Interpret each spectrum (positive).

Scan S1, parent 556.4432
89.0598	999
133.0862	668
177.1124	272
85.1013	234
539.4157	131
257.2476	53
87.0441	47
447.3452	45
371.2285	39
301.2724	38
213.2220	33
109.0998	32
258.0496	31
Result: Tentatively Octaethylene glycol monododecyl ether, CCCCCCCCCCCCOCCOCCOCCOCCOCCOCCOCCOCCO or a related isomer (C28H58O9, [M+NH4]+). Class: Organooxygen compounds. Observed at 5.5 min.
Possible structures for C28H58O9 [M+NH4]+ (probability): Octaethylene glycol monododecyl ether, CCCCCCCCCCCCOCCOCCOCCOCCOCCOCCOCCOCCO (58%); none of these (42%)
Fragment ions: 85.1013 = C6H13+; 87.0441 = C4H7O2+; 89.0598 = C4H9O2+; 133.0862 = C6H13O3+; 177.1124 = C8H17O4+; 257.2476 = C16H33O2+; 539.4157 = C28H59O9+ (loss of NH3)

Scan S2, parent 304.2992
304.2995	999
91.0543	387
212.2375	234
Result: Benzododecinium, CCCCCCCCCCCC[N+](C)(C)Cc1ccccc1 or a close isomer (C21H38N, [M]+). Class: Benzene and substituted derivatives. Observed at 5.1 min.
Possible structures for C21H38N [M]+ (probability): Benzododecinium, CCCCCCCCCCCC[N+](C)(C)Cc1ccccc1 (97%); none of these (3%)
Fragment ions: 91.0543 = C7H7+; 212.2375 = C14H30N+ (loss of C7H8); 304.2995 = C21H38N+ precursor

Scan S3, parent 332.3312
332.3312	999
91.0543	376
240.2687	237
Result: Tentatively Benzyl-dimethyl-tetradecylammonium, CCCCCCCCCCCCCC[N+](C)(C)Cc1ccccc1 or a related isomer (C23H42N, [M]+). Class: Benzene and substituted derivatives. Observed at 5.4 min.
Possible structures (probability): Benzyl-dimethyl-tetradecylammonium, CCCCCCCCCCCCCC[N+](C)(C)Cc1ccccc1 as [M]+ (63%); Piptamine(antibiotic), CCCCCCCCCCCCCCCN(C)Cc1ccccc1 as [M+H]+ (4%); N-benzyl-14-methylpentadecan-1-amine, CC(C)CCCCCCCCCCCCCNCc1ccccc1 as [M+H]+ (3%); none of these (30%)
Fragment ions: 91.0543 = C7H7+; 240.2687 = C16H34N+ (loss of C7H8); 332.3312 = C23H42N+ precursor

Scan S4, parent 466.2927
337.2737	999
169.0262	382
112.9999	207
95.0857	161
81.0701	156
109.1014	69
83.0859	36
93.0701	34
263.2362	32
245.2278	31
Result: Tentatively CCCCCC=CCC=CCCCCCCCC(=O)OCC(O)COP(=O)(O)OC or a related isomer (C22H41O7P, [M+NH4]+). Class: Glycerophospholipids. Observed at 5.3 min.
Possible structures for C22H41O7P [M+NH4]+ (probability): CCCCCC=CCC=CCCCCCCCC(=O)OCC(O)COP(=O)(O)OC (52%); CCCCCC=CCC=CCCCCCCCC(=O)OC(CO)COP(=O)(O)OC (in silico) (4%); none of these (44%)
Fragment ions: 81.0701 = C6H9+; 95.0857 = C7H11+; 109.1014 = C8H13+; 112.9999 = CH6O4P+; 169.0262 = C4H10O5P+; 337.2737 = C21H37O3+ (loss of CH8NO4P)

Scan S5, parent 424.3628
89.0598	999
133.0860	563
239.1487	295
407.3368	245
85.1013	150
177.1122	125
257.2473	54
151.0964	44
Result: Likely Laureth-5, CCCCCCCCCCCCOCCOCCOCCOCCOCCO or a close isomer (C22H46O6, [M+NH4]+). Class: Organooxygen compounds. Observed at 5.5 min.
Possible structures for C22H46O6 [M+NH4]+ (probability): Laureth-5, CCCCCCCCCCCCOCCOCCOCCOCCOCCO (82%); none of these (18%)
Fragment ions: 85.1013 = C6H13+; 151.0964 = C6H15O4+; 239.1487 = C10H23O6+ (loss of C12H27N); 407.3368 = C22H47O6+ (loss of NH3)

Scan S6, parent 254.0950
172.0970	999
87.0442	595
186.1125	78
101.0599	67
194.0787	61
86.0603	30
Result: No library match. No formula scored well. Low-mass fragments fit 101.0599 C5H9O2+, 87.0442 C4H7O2+. Observed at 5.4 min.

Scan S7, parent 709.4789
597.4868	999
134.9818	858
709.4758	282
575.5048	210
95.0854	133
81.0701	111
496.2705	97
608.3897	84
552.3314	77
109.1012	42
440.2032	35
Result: Likely formula C38H71O8P ([M+Na]+, ion C38H71NaO8P+). Class: Glycerophospholipids. Observed at 5.4 min.
Possible structures for C38H71O8P [M+Na]+ (probability): CCCCCC=CCC=CCCCCCCCC(=O)OC(COC(=O)CCCCCCCCCCCCCCC)COP(=O)(O)OC (30%); CCCCCC=CCC=CCCCCCCCC(=O)OCC(COP(=O)(O)OC)OC(=O)CCCCCCCCCCCCCCC (in silico) (5%); CCCCCCC=CCC=CCCCCCCCC(=O)OC(COC(=O)CCCCCCCCCCCCCC)COP(=O)(O)OC (4%); CCCCCC=CCC=CCCCCCCCCCC(=O)OC(COC(=O)CCCCCCCCCCCCC)COP(=O)(O)OC (3%); none of these (58%)
Fragment ions: 81.0701 = C6H9+; 95.0854 = C7H11+; 109.1012 = C8H13+; 134.9818 = CH5NaO4P+; 575.5048 = C37H67O4+ (loss of CH4NaO4P); 709.4758 = C38H71NaO8P+ precursor

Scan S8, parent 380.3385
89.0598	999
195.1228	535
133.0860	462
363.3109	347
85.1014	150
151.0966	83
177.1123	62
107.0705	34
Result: Likely 3,6,9,12-Tetraoxatetracosan-1-ol, CCCCCCCCCCCCOCCOCCOCCOCCO or a close isomer (C20H42O5, [M+NH4]+). Class: Organooxygen compounds. Observed at 5.5 min.
Possible structures for C20H42O5 [M+NH4]+ (probability): 3,6,9,12-Tetraoxatetracosan-1-ol, CCCCCCCCCCCCOCCOCCOCCOCCO (83%); 2-[2-[2-[2-(3-methylundecoxy)ethoxy]ethoxy]ethoxy]ethanol, CCCCCCCCC(C)CCOCCOCCOCCOCCO (6%); none of these (11%)
Fragment ions: 85.1014 = C6H13+; 151.0966 = C6H15O4+; 195.1228 = C8H19O5+ (loss of C12H27N); 363.3109 = C20H43O5+ (loss of NH3)

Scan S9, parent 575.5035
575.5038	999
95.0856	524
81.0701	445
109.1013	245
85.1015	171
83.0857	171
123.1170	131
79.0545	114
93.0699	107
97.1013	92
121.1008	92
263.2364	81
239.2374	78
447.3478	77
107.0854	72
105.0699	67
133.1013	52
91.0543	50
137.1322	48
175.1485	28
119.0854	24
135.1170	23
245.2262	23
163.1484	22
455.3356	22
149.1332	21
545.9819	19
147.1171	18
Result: Best ion formula, uncertain: C37H67O4+. The call may need more than this one scan. Observed at 5.3 min.
Fragment ions: 79.0545 = C6H7+; 81.0701 = C6H9+; 83.0857 = C6H11+; 85.1015 = C6H13+; 91.0543 = C7H7+; 93.0699 = C7H9+; 95.0856 = C7H11+; 97.1013 = C7H13+; 105.0699 = C8H9+; 107.0854 = C8H11+; 109.1013 = C8H13+; 119.0854 = C9H11+; 121.1008 = C9H13+; 123.1170 = C9H15+; 133.1013 = C10H13+; 135.1170 = C10H15+; 137.1322 = C10H17+; 149.1332 = C11H17+; 163.1484 = C12H19+; 175.1485 = C13H19+; 239.2374 = C16H31O+; 245.2262 = C18H29+; 263.2364 = C18H31O+; 447.3478 = C28H47O4+ (loss of C9H20); 575.5038 = C37H67O4+ precursor

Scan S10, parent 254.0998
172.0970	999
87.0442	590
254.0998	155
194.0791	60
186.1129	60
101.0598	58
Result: Tentatively 2-[acetyl(2-acetyloxyethyl)amino]ethyl acetate, CC(=O)OCCN(CCOC(C)=O)C(C)=O (C10H17NO5, [M+Na]+). Class: Carboxylic acids and derivatives. Observed at 5.5 min.
Possible structures for C10H17NO5 [M+Na]+ (probability): 2-[acetyl(2-acetyloxyethyl)amino]ethyl acetate, CC(=O)OCCN(CCOC(C)=O)C(C)=O (65%); none of these (35%)
Fragment ions: 87.0442 = C4H7O2+ (loss of C6H10NNaO3); 101.0598 = C5H9O2+ (loss of C5H8NNaO3); 172.0970 = C8H14NO3+ (loss of C2H3NaO2); 186.1129 = C9H16NO3+ (loss of CHNaO2); 194.0791 = C8H13NNaO3+ (loss of C2H4O2); 254.0998 = C10H17NNaO5+ precursor

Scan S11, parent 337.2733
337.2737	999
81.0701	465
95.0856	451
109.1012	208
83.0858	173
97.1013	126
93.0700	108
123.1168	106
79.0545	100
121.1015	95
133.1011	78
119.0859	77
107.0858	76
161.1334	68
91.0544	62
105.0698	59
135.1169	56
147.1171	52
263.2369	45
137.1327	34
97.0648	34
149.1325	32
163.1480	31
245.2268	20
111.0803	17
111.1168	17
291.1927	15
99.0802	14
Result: A weak lead: MG 18:2, C21H38O4, [M+H-H2O]+. Observed at 5.3 min.
Fragment ions: 79.0545 = C6H7+; 81.0701 = C6H9+; 83.0858 = C6H11+; 91.0544 = C7H7+; 93.0700 = C7H9+; 95.0856 = C7H11+; 97.0648 = C6H9O+; 97.1013 = C7H13+; 105.0698 = C8H9+; 107.0858 = C8H11+; 109.1012 = C8H13+; 119.0859 = C9H11+; 121.1015 = C9H13+; 123.1168 = C9H15+; 133.1011 = C10H13+; 135.1169 = C10H15+; 137.1327 = C10H17+; 147.1171 = C11H15+ (loss of C10H22O3); 149.1325 = C11H17+ (loss of C10H20O3); 161.1334 = C12H17+ (loss of C9H20O3); 163.1480 = C12H19+ (loss of C9H18O3); 245.2268 = C18H29+ (loss of C3H8O3); 263.2369 = C18H31O+ (loss of C3H6O2); 337.2737 = C21H37O3+ precursor

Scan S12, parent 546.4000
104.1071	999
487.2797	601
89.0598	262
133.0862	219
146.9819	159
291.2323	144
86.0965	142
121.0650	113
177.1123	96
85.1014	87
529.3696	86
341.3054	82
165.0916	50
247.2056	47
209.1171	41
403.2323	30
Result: Best ion formula, uncertain: C29H56NO8+. Observed at 5.4 min.
Fragment ions: 85.1014 = C6H13+; 121.0650 = C8H9O+; 165.0916 = C10H13O2+; 209.1171 = C12H17O3+; 247.2056 = C17H27O+; 291.2323 = C19H31O2+; 341.3054 = C21H41O3+

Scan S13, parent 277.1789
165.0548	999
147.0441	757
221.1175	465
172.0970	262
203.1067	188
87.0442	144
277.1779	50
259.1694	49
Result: Likely 3,5-Di-tert-butyl-4-hydroxycinnamic acid, (E)-, CC(C)(C)c1cc(C=CC(=O)O)cc(C(C)(C)C)c1O (C17H24O3, [M+H]+). Class: Cinnamic acids and derivatives. Observed at 5.1 min.
Possible structures for C17H24O3 [M+H]+ (probability): 3,5-Di-tert-butyl-4-hydroxycinnamic acid, (E)-, CC(C)(C)c1cc(C=CC(=O)O)cc(C(C)(C)C)c1O (71%); none of these (29%)
Fragment ions: 87.0442 = C4H7O2+ (loss of C13H18O); 147.0441 = C9H7O2+ coumaroyl acylium; 165.0548 = C9H9O3+ (loss of C8H16); 203.1067 = C13H15O2+ (loss of C4H10O); 221.1175 = C13H17O3+ from *c1cc(C=CC(=O)O)cc(C(C)(C)C)c1O; 259.1694 = C17H23O2+ (loss of H2O); 277.1779 = C17H25O3+ precursor

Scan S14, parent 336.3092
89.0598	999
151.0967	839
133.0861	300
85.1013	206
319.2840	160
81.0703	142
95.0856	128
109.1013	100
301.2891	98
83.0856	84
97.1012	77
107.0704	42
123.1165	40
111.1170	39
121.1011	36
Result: Likely Triethylene Glycol Monododecyl Ether, CCCCCCCCCCCCOCCOCCOCCO or a close isomer (C18H38O4, [M+NH4]+). Class: Organooxygen compounds. Observed at 5.5 min.
Possible structures for C18H38O4 [M+NH4]+ (probability): Triethylene Glycol Monododecyl Ether, CCCCCCCCCCCCOCCOCCOCCO (70%); 2-[2-[2-(10-methylundecoxy)ethoxy]ethoxy]ethanol, CC(C)CCCCCCCCCOCCOCCOCCO (6%); 2-[2-[2-(3-methylundecoxy)ethoxy]ethoxy]ethanol, CCCCCCCCC(C)CCOCCOCCOCCO (5%); 2-[2-[2-(9-methylundecoxy)ethoxy]ethoxy]ethanol, CCC(C)CCCCCCCCOCCOCCOCCO (4%); 2-[2-[2-(5-methylundecoxy)ethoxy]ethoxy]ethanol, CCCCCCC(C)CCCCOCCOCCOCCO (3%); none of these (12%)
Fragment ions: 81.0703 = C6H9+; 83.0856 = C6H11+; 85.1013 = C6H13+; 95.0856 = C7H11+; 97.1012 = C7H13+; 107.0704 = C4H11O3+; 109.1013 = C8H13+; 151.0967 = C6H15O4+ (loss of C12H27N); 319.2840 = C18H39O4+ (loss of NH3)

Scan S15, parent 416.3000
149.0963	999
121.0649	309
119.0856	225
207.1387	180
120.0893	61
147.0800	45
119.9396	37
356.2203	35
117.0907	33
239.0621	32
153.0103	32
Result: Best ion formula, uncertain: C22H42NO6+. Observed at 5.1 min.
Fragment ions: 119.0856 = C9H11+; 121.0649 = C8H9O+; 147.0800 = C10H11O+; 149.0963 = C10H13O+; 207.1387 = C13H19O2+

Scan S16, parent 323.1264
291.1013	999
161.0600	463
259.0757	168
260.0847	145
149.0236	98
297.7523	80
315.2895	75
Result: Best ion formula, uncertain: C20H19O4+. A better scan would help confirm this. Observed at 5.0 min.
Fragment ions: 149.0236 = C8H5O3+ (loss of C12H14O); 161.0600 = C10H9O2+ (loss of C10H10O2); 259.0757 = C18H11O2+ (loss of C2H8O2); 291.1013 = C19H15O3+ (loss of CH4O)

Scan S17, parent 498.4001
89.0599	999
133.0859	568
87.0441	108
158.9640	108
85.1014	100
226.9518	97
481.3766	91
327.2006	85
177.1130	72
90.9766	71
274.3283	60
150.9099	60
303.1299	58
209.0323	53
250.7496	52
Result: Tentatively CCCCCCCCCCCOCCOCCOCCOCCOCCOCCOCCO or a related isomer (C25H52O8, [M+NH4]+). Class: Organooxygen compounds. Observed at 5.4 min.
Possible structures for C25H52O8 [M+NH4]+ (probability): CCCCCCCCCCCOCCOCCOCCOCCOCCOCCOCCO (67%); none of these (33%)
Fragment ions: 85.1014 = C6H13+; 87.0441 = C4H7O2+; 89.0599 = C4H9O2+; 133.0859 = C6H13O3+; 177.1130 = C8H17O4+; 327.2006 = C14H31O8+ (loss of C11H25N)

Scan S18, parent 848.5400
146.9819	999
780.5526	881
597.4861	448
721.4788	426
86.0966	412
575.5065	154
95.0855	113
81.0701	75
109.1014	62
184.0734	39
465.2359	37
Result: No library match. No formula scored well. Low-mass fragments fit 109.1014 C8H13+, 95.0855 C7H11+, 86.0966 C5H12N+, 81.0701 C6H9+. Observed at 5.4 min.

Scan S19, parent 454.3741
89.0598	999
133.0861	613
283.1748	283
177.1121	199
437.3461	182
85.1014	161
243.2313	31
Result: Tentatively CCCCCCCCCCCOCCOCCOCCOCCOCCOCCO or a related isomer (C23H48O7, [M+NH4]+). Class: Organooxygen compounds. Observed at 5.4 min.
Possible structures for C23H48O7 [M+NH4]+ (probability): CCCCCCCCCCCOCCOCCOCCOCCOCCOCCO (66%); none of these (34%)
Fragment ions: 85.1014 = C6H13+; 89.0598 = C4H9O2+; 133.0861 = C6H13O3+; 177.1121 = C8H17O4+; 283.1748 = C12H27O7+ (loss of C11H25N); 437.3461 = C23H49O7+ (loss of NH3)

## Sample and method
Source: Zea mays
Acquired on: Q-Exactive
Preparation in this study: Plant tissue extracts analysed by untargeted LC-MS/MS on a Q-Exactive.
Sample: treatment: uninoculated control; time: time point T2; material: root
Project: Corn Time Laps II
Tags: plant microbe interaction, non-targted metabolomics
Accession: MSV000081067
